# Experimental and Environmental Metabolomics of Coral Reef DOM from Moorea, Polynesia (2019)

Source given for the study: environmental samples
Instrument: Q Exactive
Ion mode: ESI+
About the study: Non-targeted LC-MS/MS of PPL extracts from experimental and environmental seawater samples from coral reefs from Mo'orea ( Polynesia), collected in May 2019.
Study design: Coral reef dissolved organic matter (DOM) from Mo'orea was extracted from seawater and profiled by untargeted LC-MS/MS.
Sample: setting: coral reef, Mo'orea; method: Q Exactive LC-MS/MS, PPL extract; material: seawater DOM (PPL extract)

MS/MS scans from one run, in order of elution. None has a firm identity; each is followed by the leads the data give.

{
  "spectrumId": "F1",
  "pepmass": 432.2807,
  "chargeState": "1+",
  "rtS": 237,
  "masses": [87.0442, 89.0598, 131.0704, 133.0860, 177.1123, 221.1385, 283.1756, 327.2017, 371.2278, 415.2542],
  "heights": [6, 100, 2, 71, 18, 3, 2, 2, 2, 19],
  "annotation": ["C4H7O2+", "C4H9O2+ from *CCOCCO", "", "C6H13O3+ from *CCOCCOCCO", "C8H17O4+ from *CCOCCOCCOCCO", "", "", "", "", "C18H39O10+ (loss of NH3)"]
}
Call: Likely Nonaethylene glycol, OCCOCCOCCOCCOCCOCCOCCOCCOCCO (C18H38O10, [M+NH4]+). Likely class: Organooxygen compounds. Confidence 0.88.
Structure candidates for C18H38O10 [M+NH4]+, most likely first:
Nonaethylene glycol, OCCOCCOCCOCCOCCOCCOCCOCCOCCO, p=88%
other, p=12%

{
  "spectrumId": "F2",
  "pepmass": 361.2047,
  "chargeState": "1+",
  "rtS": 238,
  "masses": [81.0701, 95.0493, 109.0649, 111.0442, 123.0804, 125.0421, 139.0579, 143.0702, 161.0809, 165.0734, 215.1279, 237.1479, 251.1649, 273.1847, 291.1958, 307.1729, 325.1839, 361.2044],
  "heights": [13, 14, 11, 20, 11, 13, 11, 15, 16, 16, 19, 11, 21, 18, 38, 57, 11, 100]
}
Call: Mass differences fit 2 H2O to 325.1839, 3 H2O to 307.1729. By mass alone: 161.0809 C7H13O4+, 143.0702 C7H11O3+, 123.0804 C8H11O+, 111.0442 C6H7O2+, 109.0649 C7H9O+, 95.0493 C6H7O+, 81.0701 C6H9+. Tentative formulas, best first: C18H33O5S+, score 0.35. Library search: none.

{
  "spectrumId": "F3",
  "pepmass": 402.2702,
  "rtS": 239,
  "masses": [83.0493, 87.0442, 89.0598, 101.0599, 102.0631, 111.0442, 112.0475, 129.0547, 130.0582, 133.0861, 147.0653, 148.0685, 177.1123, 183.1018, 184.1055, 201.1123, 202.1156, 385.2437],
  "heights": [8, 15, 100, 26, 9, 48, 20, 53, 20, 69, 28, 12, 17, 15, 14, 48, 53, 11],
  "annotation": ["C5H7O+", "C4H7O2+", "C4H9O2+", "C5H9O2+", "", "C6H7O2+", "", "C6H9O3+", "", "C6H13O3+", "C6H11O4+", "", "C8H17O4+", "C10H15O3+", "", "C10H17O4+", "", "C17H37O9+ (loss of NH3)"]
}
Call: C17H40NO9+; most likely C17H36O9 as [M+NH4]+. No structure assigned. Likely class: Organooxygen compounds. A better scan would help confirm this. Confidence 0.91.

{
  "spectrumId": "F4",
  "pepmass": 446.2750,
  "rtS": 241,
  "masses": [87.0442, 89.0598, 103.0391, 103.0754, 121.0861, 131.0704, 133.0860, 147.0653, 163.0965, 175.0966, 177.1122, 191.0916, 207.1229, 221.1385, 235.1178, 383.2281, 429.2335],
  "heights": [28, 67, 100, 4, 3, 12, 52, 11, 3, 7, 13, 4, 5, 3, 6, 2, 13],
  "annotation": ["C4H7O2+", "C4H9O2+", "C4H7O3+", "", "", "C6H11O3+", "C6H13O3+", "C6H11O4+", "", "C8H15O4+", "C8H17O4+", "C8H15O5+", "C9H19O5+", "", "C10H19O6+", "", ""]
}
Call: Best ion formula, uncertain: C22H40NO8+. A better scan would help confirm this. Confidence 0.70.

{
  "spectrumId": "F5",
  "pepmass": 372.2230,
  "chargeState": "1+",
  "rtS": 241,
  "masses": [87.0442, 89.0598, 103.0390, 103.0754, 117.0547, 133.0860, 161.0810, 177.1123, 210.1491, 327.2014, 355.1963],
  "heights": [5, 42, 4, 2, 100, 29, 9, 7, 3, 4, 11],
  "annotation": ["C4H7O2+", "C4H9O2+ from *CCOCCO", "C4H7O3+", "", "C5H9O3+", "C6H13O3+ from *CCOCCOCCO", "C7H13O4+", "C8H17O4+ from *CCOCCOCCOCCO", "", "C14H31O8+ (loss of CH3NO)", "C15H31O9+ (loss of NH3)"]
}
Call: Likely COC(=O)COCCOCCOCCOCCOCCOCCO (C15H30O9, [M+NH4]+). Likely class: Carboxylic acids and derivatives. Confidence 0.73.
Structure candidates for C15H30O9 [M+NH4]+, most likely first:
COC(=O)COCCOCCOCCOCCOCCOCCO, p=73%
O=C(O)CCOCCOCCOCCOCCOCCOCCO, p=5%
other, p=22%

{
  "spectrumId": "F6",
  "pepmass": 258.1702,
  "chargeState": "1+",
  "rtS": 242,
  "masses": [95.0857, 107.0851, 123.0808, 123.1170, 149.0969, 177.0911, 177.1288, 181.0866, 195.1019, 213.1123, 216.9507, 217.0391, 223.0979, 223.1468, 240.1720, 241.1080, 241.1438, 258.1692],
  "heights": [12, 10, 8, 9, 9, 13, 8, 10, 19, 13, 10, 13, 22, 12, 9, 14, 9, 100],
  "annotation": ["C7H11+", "C8H11+", "C8H11O+", "C9H15+", "C10H13O+", "C11H13O2+ (loss of C2H11NO2)", "", "C10H13O3+ (loss of C3H11NO)", "C11H15O3+ (loss of C2H9NO)", "C11H17O4+ (loss of C2H7N)", "", "", "", "", "", "", "C13H21O4+ (loss of NH3)", "C13H24NO4+ (precursor)"]
}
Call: Best ion formula, uncertain: C13H24NO4+. Confidence 0.60.

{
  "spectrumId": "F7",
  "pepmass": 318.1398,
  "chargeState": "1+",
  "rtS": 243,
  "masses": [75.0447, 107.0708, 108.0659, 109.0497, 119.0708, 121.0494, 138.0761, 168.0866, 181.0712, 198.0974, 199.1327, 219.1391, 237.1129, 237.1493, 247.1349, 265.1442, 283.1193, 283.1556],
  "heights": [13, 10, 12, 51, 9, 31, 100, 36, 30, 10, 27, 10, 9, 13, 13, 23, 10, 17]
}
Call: Mass differences fit C6H12O6 to 138.0761. By mass alone: 121.0494 C4H9O4+, 119.0708 C5H11O3+, 109.0497 C3H9O4+, 108.0659 C3H10NO3+, 107.0708 C4H11O3+. Tentative formulas, best first: C10H24NO10+, score 0.39. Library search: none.

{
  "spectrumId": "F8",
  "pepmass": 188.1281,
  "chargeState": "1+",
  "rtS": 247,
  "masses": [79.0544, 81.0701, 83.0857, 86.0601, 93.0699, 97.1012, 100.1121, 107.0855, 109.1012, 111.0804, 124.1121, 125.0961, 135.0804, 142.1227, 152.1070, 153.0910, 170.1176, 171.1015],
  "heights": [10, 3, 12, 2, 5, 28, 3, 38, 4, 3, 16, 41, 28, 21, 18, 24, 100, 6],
  "annotation": ["C6H7+", "", "C6H11+", "", "C7H9+ (loss of C2H9NO3)", "C7H13+ (loss of C2H5NO3)", "", "C8H11+ (loss of CH7NO3)", "", "", "C8H14N+ (loss of CH2O2 + H2O)", "C8H13O+ (loss of CH5NO2)", "C9H11O+ (loss of 2 H2O + NH3)", "C8H16NO+ (loss of CH2O2)", "C9H14NO+ (loss of 2 H2O)", "C9H13O2+ (loss of H2O + NH3)", "C9H16NO2+ (loss of H2O)", "C9H15O3+ (loss of NH3)"]
}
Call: [M+H]+ of C9H17NO3; best candidate, uncertain: 9-amino-9-oxononanoic acid, NC(=O)CCCCCCCC(=O)O. Likely class: Fatty Acyls. Confidence 0.53.
Structure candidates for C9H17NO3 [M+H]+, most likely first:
9-amino-9-oxononanoic acid, NC(=O)CCCCCCCC(=O)O, p=53%
8-amino-7-oxononanoic acid, CC(N)C(=O)CCCCCC(=O)O, p=7%
8-amino-2-methyl-8-oxooctanoic acid, CC(CCCCCC(N)=O)C(=O)O, p=5%
other, p=35%

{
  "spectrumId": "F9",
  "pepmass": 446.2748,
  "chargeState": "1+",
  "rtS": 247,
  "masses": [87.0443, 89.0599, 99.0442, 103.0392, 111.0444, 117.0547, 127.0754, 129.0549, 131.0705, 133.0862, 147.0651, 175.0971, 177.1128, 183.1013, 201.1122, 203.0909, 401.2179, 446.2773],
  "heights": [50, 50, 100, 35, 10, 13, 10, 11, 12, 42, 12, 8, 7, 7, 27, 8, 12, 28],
  "annotation": ["C4H7O2+", "C4H9O2+", "C5H7O2+", "C4H7O3+", "C6H7O2+", "C5H9O3+", "C7H11O2+", "C6H9O3+", "C6H11O3+", "C6H13O3+", "C6H11O4+", "C8H15O4+", "C8H17O4+", "C10H15O3+", "C10H17O4+", "C9H15O5+", "C20H33O8+ (loss of C2H7N)", "C22H40NO8+ (precursor)"]
}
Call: Best ion formula, uncertain: C22H40NO8+. Confidence 0.61.

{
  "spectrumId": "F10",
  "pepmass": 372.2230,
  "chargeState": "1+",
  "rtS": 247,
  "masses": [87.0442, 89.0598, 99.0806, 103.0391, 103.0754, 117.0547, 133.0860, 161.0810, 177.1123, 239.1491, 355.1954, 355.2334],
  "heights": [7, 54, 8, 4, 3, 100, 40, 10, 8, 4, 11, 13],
  "annotation": ["C4H7O2+", "C4H9O2+ from *CCOCCO", "C6H11O+", "", "", "C5H9O3+", "C6H13O3+ from *CCOCCOCCO", "C7H13O4+", "C8H17O4+ from *CCOCCOCCOCCO", "", "", ""]
}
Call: Likely COC(=O)COCCOCCOCCOCCOCCOCCO (C15H30O9, [M+NH4]+). Likely class: Carboxylic acids and derivatives. Confidence 0.73.
Structure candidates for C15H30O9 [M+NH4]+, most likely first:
COC(=O)COCCOCCOCCOCCOCCOCCO, p=73%
O=C(O)CCOCCOCCOCCOCCOCCOCCO, p=5%
other, p=22%

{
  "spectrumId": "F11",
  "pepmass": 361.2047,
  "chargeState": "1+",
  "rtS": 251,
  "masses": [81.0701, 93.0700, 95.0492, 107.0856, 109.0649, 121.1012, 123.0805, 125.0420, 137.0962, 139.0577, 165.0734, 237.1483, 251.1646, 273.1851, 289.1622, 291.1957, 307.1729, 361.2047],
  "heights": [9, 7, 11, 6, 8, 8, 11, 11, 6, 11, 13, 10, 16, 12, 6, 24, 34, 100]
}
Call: Mass differences fit 3 H2O to 307.1729. By mass alone: 137.0962 C9H13O+, 123.0805 C8H11O+, 121.1012 C9H13+, 109.0649 C7H9O+, 107.0856 C8H11+, 95.0492 C6H7O+, 93.0700 C7H9+, 81.0701 C6H9+. Tentative formulas, best first: C18H33O5S+, score 0.43. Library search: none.

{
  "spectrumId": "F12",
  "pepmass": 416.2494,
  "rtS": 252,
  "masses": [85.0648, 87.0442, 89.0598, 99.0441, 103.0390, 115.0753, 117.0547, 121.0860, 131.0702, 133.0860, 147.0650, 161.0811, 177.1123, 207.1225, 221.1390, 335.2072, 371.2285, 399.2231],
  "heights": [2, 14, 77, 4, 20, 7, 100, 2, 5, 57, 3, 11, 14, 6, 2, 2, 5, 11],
  "annotation": ["", "C4H7O2+", "C4H9O2+", "C5H7O2+", "C4H7O3+", "C6H11O2+", "C5H9O3+", "", "C6H11O3+", "C6H13O3+", "", "C7H13O4+", "C8H17O4+", "C9H19O5+", "", "", "C16H35O9+ (loss of CH3NO)", "C17H35O10+ (loss of NH3)"]
}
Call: [M+NH4]+ of C17H34O10; best candidate, uncertain: COC(=O)COCCOCCOCCOCCOCCOCCOCCO. Likely class: Carboxylic acids and derivatives. Confidence 0.68.
Structure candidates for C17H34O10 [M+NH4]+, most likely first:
COC(=O)COCCOCCOCCOCCOCCOCCOCCO, p=68%
O=C(O)CCOCCOCCOCCOCCOCCOCCOCCO, p=4%
other, p=28%

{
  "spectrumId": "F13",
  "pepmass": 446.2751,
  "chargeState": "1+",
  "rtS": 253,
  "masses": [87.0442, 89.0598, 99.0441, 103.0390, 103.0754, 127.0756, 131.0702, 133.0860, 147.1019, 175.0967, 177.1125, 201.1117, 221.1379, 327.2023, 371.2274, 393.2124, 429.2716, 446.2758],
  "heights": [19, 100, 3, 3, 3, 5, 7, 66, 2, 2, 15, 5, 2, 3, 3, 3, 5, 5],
  "annotation": ["C4H7O2+", "C4H9O2+", "", "", "", "C7H11O2+", "C6H11O3+", "C6H13O3+", "", "", "C8H17O4+", "C10H17O4+", "", "", "", "", "", "C22H40NO8+ (precursor)"]
}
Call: Best ion formula, uncertain: C22H40NO8+. Confidence 0.58.

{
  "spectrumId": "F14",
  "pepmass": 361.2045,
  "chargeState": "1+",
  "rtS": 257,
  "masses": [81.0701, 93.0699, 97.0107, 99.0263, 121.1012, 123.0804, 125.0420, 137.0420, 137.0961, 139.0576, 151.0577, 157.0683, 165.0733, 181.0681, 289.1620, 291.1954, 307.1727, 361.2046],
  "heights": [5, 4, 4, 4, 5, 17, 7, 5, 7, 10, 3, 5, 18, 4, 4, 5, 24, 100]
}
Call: Mass differences fit 3 H2O to 307.1727. By mass alone: 137.0961 C9H13O+, 123.0804 C8H11O+, 121.1012 C9H13+, 93.0699 C7H9+, 81.0701 C6H9+. Tentative formulas, best first: C18H33O5S+, score 0.49. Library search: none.

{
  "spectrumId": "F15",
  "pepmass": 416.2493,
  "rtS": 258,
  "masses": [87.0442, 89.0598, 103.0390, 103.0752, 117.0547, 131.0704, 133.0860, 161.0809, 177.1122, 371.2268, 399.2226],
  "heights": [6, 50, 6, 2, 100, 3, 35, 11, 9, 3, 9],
  "annotation": ["C4H7O2+", "C4H9O2+", "C4H7O3+", "", "C5H9O3+", "", "C6H13O3+", "C7H13O4+", "C8H17O4+", "", "C17H35O10+ (loss of NH3)"]
}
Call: [M+NH4]+ of C17H34O10; best candidate, uncertain: COC(=O)COCCOCCOCCOCCOCCOCCOCCO. Likely class: Carboxylic acids and derivatives. Confidence 0.70.
Structure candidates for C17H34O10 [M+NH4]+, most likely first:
COC(=O)COCCOCCOCCOCCOCCOCCOCCO, p=70%
O=C(O)CCOCCOCCOCCOCCOCCOCCOCCO, p=4%
other, p=26%
